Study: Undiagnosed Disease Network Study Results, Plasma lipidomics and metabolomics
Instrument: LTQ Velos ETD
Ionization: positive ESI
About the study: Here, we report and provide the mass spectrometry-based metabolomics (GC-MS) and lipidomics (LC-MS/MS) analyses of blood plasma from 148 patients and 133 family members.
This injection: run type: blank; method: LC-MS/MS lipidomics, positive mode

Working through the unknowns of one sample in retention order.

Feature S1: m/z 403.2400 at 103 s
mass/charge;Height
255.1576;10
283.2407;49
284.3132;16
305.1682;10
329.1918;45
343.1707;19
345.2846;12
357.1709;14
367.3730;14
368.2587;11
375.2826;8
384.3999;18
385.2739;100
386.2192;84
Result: No confident formula. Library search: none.

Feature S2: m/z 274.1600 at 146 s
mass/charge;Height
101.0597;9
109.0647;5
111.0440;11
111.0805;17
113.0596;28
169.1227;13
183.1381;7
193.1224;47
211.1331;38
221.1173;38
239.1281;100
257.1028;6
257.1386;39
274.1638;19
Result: Fragments with one fitting formula: 169.1227 C10H17O2+, 113.0596 C6H9O2+, 111.0805 C7H11O+, 111.0440 C6H7O2+, 109.0647 C7H9O+, 101.0597 C5H9O2+. No confident formula. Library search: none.

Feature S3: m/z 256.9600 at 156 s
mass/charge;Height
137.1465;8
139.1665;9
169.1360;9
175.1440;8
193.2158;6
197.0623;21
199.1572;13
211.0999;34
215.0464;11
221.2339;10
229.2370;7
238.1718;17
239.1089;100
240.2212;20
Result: Reads as inorganic or metal-containing ion. A better scan would help confirm this. Estimated probability 0.78.

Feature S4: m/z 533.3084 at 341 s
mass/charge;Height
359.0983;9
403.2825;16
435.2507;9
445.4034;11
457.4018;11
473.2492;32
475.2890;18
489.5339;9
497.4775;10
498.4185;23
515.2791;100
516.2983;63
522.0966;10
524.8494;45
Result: Tentative composition C28H46NaO8+. Some main peaks are unassigned, so the spectrum may be mixed.

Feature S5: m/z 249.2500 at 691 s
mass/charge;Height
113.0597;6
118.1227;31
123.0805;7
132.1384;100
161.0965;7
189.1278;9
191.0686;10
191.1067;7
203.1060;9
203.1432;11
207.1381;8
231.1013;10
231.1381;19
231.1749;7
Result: No confident formula. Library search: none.

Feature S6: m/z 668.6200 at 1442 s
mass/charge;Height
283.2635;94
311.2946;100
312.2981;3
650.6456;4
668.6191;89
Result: Tentative composition C41H82NO5+.
Annotated peaks: 668.6191: C41H82NO5+ precursor; 311.2946: C20H39O2+; 283.2635: C18H35O2+

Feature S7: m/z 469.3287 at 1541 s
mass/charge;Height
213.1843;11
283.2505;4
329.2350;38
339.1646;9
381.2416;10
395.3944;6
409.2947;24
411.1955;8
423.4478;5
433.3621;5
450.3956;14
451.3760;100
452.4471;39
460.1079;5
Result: Tentative composition C28H46NaO4+. This ion alone may not settle the call.
